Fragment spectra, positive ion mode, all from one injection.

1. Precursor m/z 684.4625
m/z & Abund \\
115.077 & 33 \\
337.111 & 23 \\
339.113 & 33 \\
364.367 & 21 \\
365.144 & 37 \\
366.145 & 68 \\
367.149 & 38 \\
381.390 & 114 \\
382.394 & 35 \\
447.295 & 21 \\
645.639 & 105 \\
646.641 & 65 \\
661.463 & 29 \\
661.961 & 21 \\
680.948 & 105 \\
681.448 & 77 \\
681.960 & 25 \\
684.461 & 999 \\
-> Fragments with one fitting formula: 115.077 C6H11O2+. No formula scored well. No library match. Retention time: 552 s.

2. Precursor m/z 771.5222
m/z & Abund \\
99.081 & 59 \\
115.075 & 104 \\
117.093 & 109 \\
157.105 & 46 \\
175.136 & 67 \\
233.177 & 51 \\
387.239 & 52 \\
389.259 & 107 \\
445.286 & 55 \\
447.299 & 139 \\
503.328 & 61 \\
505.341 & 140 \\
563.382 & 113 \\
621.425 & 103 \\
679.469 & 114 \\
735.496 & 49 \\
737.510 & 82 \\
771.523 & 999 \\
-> Neutral losses: 2 H2O to 735.496. No formula scored well. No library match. Retention time: 582 s.

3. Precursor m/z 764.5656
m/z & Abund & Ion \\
87.044 & 354 & C4H7O2+ \\
99.081 & 351 & C6H11O+ \\
101.096 & 97 & C6H13O+ \\
108.087 & 999 &  \\
115.076 & 483 & C6H11O2+ \\
117.092 & 969 & C6H13O2+ \\
137.108 & 365 &  \\
157.124 & 330 & C9H17O2+ \\
166.130 & 266 &  \\
175.135 & 991 & C9H19O3+ \\
176.138 & 97 &  \\
195.152 & 95 &  \\
233.180 & 593 &  \\
234.182 & 100 &  \\
291.220 & 154 &  \\
309.230 & 131 &  \\
367.274 & 103 &  \\
425.319 & 119 & C25H46O3P+ \\
-> Ion formula probably C44H79NO7P+. This scan alone may not settle the call. Estimated probability 0.60. Retention time: 574 s.

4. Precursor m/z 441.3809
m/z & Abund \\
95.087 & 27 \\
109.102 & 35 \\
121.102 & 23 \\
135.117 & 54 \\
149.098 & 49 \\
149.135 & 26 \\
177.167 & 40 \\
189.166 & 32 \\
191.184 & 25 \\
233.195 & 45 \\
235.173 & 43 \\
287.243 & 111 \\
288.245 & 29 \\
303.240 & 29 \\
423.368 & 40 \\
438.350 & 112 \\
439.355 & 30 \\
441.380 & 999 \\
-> Neutral losses: H2O to 423.368. Fragments with one fitting formula: 121.102 C9H13+, 95.087 C7H11+. No formula scored well. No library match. Retention time: 536 s.

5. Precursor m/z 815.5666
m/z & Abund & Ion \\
117.092 & 6 & C6H13O2+ \\
157.104 & 11 &  \\
157.124 & 5 & C9H17O2+ \\
175.135 & 7 & C9H19O3+ \\
186.127 & 12 &  \\
215.147 & 6 &  \\
233.179 & 9 &  \\
389.258 & 12 &  \\
447.302 & 17 &  \\
505.339 & 16 & C28H51NaO4P+ \\
563.380 & 15 & C31H57NaO5P+ \\
621.427 & 14 &  \\
622.430 & 6 &  \\
679.470 & 12 &  \\
737.508 & 12 & C40H75NaO8P+ \\
795.556 & 8 &  \\
813.554 & 6 &  \\
815.568 & 999 &  \\
-> Ion formula probably C46H81NaO8P+. This ion alone may not settle the call. Estimated probability 0.65. Retention time: 590 s.

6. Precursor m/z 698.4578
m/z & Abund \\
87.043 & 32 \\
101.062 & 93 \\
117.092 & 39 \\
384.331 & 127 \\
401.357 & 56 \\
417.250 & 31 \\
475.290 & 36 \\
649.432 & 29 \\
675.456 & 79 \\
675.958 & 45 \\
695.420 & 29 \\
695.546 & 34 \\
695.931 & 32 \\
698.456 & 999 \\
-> Fragments with one fitting formula: 101.062 C5H9O2+, 87.043 C4H7O2+. No formula scored well. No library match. Retention time: 568 s.

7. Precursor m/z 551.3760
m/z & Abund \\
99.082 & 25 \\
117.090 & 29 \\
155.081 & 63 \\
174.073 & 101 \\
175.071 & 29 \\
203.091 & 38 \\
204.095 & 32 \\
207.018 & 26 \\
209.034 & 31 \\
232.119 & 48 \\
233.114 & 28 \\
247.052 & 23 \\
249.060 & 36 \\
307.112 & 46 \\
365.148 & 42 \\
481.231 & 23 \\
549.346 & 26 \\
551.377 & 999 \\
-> Fragments with one fitting formula: 99.082 C6H11O+. No formula scored well. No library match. Retention time: 592 s.

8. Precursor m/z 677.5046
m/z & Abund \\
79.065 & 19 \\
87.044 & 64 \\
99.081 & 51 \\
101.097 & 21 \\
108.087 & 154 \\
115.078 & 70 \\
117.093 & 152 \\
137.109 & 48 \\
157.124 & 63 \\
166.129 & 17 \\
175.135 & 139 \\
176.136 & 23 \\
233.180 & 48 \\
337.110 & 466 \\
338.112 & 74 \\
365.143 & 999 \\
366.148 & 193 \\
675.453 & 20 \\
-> Ion formula probably C37H70N2NaO7+. This scan alone may not settle the call. Retention time: 538 s.

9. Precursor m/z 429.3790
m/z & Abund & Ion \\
95.086 & 65 & C7H11+ \\
105.073 & 35 &  \\
107.087 & 36 & C8H11+ \\
109.102 & 61 & C8H13+ \\
123.117 & 32 & C9H15+ \\
147.117 & 49 & C11H15+ \\
149.098 & 44 & C10H13O+ \\
149.134 & 33 & C11H17+ \\
157.104 & 67 &  \\
159.119 & 63 & C12H15+ \\
161.133 & 34 & C12H17+ \\
175.113 & 126 & C12H15O+ \\
189.130 & 40 & C13H17O+ \\
393.359 & 82 &  \\
394.360 & 35 &  \\
411.367 & 232 & C29H47O+ \\
412.374 & 63 &  \\
429.379 & 999 &  \\
-> [M+H]+ of C29H48O2; a weak lead is CCC(CCC(C)C1CCC2C3C(=O)C=C4CC(O)CCC4(C)C3CCC12C)C(C)C or something close to it. Estimated probability 0.51. Retention time: 564 s.
Possible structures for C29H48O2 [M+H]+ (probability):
CCC(CCC(C)C1CCC2C3C(=O)C=C4CC(O)CCC4(C)C3CCC12C)C(C)C 35%
CCC(CCC(C)C1CCC2C3C(C=O)=C4CC(O)CCC4(C)C3CCC12C)C(C)C 7%
Stigmastane-3,6-dione, CCC(CCC(C)C1CCC2C3CC(=O)C4CC(=O)CCC4(C)C3CCC12C)C(C)C 5%
something else 53%

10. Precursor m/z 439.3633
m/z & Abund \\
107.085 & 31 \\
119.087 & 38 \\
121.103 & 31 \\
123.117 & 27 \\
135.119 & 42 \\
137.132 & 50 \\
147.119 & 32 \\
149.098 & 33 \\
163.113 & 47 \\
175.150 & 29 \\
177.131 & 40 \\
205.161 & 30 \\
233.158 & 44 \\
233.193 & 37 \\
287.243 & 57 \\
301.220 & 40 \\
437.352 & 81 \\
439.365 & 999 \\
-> Fragments with one fitting formula: 135.119 C10H15+, 121.103 C9H13+. No formula scored well. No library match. Retention time: 544 s.

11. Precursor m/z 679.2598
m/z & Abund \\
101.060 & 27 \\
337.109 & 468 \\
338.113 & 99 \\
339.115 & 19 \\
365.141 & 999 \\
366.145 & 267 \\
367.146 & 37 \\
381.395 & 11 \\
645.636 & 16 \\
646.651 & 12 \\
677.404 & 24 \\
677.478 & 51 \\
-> Candidate ion formulas, none certain: C33H43O15+ 0.40. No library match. Retention time: 560 s.

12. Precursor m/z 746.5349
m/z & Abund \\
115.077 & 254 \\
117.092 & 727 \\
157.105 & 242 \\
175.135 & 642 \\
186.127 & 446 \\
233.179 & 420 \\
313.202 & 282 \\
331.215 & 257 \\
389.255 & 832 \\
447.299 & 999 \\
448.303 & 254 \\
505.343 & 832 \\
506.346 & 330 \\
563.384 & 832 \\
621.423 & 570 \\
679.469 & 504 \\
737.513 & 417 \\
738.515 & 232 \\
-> No formula scored well. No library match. Retention time: 560 s.

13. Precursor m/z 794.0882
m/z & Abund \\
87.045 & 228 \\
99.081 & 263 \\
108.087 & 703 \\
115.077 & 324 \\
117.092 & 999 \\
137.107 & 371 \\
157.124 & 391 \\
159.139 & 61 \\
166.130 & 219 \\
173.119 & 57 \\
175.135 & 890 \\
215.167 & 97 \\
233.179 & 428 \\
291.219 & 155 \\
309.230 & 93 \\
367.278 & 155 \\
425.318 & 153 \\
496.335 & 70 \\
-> Fragments with one fitting formula: 157.124 C9H17O2+, 87.045 C4H7O2+. No formula scored well. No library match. Retention time: 584 s.

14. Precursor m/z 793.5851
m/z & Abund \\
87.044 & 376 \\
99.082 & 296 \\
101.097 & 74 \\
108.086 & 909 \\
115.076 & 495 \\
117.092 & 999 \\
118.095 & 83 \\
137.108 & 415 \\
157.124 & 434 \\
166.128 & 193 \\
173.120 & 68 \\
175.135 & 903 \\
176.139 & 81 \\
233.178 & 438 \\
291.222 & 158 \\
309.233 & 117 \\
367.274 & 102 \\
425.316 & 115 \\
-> Fragments with one fitting formula: 137.108 C8H13N2+, 87.044 C4H7O2+. No formula scored well. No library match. Retention time: 590 s.

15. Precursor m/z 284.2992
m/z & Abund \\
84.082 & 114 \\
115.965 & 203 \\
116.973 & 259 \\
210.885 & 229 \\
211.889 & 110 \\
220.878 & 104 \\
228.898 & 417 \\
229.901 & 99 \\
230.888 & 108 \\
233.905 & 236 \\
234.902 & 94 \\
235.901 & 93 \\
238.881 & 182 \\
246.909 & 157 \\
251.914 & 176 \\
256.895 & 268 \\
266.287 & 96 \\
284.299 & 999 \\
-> Reads as inorganic or metal-containing ion. Estimated probability 0.80. Retention time: 559 s.

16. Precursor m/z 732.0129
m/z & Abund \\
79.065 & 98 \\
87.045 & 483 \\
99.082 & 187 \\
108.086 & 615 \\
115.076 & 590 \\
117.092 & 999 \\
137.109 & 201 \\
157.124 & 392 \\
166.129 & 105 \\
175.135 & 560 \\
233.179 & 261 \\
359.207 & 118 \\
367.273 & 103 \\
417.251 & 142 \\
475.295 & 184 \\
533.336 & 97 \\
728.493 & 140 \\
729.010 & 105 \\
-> Fragments with one fitting formula: 137.109 C8H13N2+, 87.045 C4H7O2+. No formula scored well. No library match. Retention time: 569 s.

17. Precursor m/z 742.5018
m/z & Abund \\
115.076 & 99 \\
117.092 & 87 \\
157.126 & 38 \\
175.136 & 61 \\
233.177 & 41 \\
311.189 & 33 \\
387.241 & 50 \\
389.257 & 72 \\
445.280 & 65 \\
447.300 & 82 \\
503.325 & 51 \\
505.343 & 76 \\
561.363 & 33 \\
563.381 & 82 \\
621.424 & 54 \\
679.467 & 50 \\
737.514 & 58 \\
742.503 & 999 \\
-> Candidate ion formulas, none certain: C40H73NO9P+ 0.28. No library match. Retention time: 570 s.

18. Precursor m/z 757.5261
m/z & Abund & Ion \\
117.092 & 15 & C6H13O2+ \\
157.123 & 8 & C9H17O2+ \\
175.135 & 14 &  \\
186.126 & 12 &  \\
233.181 & 7 &  \\
313.203 & 8 &  \\
389.255 & 16 &  \\
445.242 & 9 &  \\
447.303 & 15 &  \\
505.342 & 18 &  \\
563.386 & 17 &  \\
621.427 & 10 &  \\
679.469 & 10 &  \\
737.510 & 6 &  \\
755.478 & 6 &  \\
755.578 & 7 &  \\
757.527 & 999 & precursor \\
-> Ion formula probably C42H75N2NaO6P+. This ion alone may not settle the call. Estimated probability 0.82. Retention time: 561 s.

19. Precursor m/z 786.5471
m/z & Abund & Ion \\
117.092 & 9 & C6H13O2+ \\
157.106 & 5 &  \\
175.135 & 10 & C9H19O3+ \\
186.127 & 9 &  \\
233.178 & 5 &  \\
313.204 & 6 &  \\
331.213 & 6 &  \\
389.254 & 11 &  \\
447.297 & 14 & C25H45NaO3P+ \\
448.304 & 5 &  \\
505.342 & 16 &  \\
563.382 & 12 &  \\
621.425 & 14 &  \\
679.465 & 9 &  \\
737.507 & 6 &  \\
786.547 & 999 & precursor \\
-> Tentatively the lipid PC O-36:6 (C44H78NO7P, [M+Na]+). This ion alone may not settle the call. Estimated probability 0.68. Retention time: 575 s.

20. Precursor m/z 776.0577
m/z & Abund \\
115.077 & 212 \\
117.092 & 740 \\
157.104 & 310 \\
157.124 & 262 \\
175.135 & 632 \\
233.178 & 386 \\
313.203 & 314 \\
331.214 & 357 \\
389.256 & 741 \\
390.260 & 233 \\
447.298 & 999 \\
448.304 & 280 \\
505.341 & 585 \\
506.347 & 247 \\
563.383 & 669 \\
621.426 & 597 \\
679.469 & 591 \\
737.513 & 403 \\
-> Fragments with one fitting formula: 115.077 C6H11O2+. No formula scored well. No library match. Retention time: 572 s.

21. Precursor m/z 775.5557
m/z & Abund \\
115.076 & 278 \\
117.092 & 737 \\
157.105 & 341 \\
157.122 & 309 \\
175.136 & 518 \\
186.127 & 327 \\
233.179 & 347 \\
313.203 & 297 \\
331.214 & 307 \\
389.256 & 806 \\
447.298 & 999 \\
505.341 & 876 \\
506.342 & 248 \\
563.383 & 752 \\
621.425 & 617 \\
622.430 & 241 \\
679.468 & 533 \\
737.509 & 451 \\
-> No formula scored well. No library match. Retention time: 575 s.

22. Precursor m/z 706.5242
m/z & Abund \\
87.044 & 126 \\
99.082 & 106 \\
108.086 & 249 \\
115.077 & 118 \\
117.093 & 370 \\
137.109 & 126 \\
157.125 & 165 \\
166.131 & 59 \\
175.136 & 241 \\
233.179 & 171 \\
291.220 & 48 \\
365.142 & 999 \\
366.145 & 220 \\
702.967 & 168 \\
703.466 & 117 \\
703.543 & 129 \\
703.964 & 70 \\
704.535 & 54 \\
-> Fragments with one fitting formula: 137.109 C8H13N2+, 117.093 C6H13O2+, 115.077 C6H11O2+, 87.044 C4H7O2+. No formula scored well. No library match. Retention time: 549 s.

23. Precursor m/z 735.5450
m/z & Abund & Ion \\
79.065 & 98 &  \\
87.045 & 329 & C4H7O2+ \\
99.081 & 352 & C6H11O+ \\
101.097 & 87 & C6H13O+ \\
108.087 & 778 &  \\
115.076 & 427 & C6H11O2+ \\
117.092 & 898 & C6H13O2+ \\
137.108 & 459 &  \\
157.125 & 443 &  \\
166.131 & 216 &  \\
175.136 & 999 &  \\
176.140 & 128 &  \\
195.151 & 90 &  \\
204.155 & 107 &  \\
233.178 & 363 &  \\
309.233 & 126 &  \\
367.278 & 140 &  \\
425.316 & 75 &  \\
-> Ion formula probably C42H76N2O6P+. This scan alone may not settle the call. Estimated probability 0.79. Retention time: 562 s.

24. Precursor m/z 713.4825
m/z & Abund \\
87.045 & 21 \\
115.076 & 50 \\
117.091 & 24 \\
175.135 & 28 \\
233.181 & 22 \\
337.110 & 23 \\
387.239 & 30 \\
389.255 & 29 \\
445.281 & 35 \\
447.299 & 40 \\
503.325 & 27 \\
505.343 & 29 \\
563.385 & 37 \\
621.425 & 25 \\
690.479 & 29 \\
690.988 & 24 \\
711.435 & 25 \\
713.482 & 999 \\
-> Fragments with one fitting formula: 87.045 C4H7O2+. Candidate ion formulas, none certain: C39H69O11+ 0.15; C37H70NaO11+ 0.10. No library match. Retention time: 561 s.

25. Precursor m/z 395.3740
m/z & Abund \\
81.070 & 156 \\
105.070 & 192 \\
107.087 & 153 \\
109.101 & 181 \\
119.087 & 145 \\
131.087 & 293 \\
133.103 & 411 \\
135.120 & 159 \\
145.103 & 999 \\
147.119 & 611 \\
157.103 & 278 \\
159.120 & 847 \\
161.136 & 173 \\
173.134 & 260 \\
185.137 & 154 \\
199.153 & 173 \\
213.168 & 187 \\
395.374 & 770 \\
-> Fragments with one fitting formula: 107.087 C8H11+. No formula scored well. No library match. Retention time: 554 s.

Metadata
Source: Homo sapiens
MS platform: maXis
Preparation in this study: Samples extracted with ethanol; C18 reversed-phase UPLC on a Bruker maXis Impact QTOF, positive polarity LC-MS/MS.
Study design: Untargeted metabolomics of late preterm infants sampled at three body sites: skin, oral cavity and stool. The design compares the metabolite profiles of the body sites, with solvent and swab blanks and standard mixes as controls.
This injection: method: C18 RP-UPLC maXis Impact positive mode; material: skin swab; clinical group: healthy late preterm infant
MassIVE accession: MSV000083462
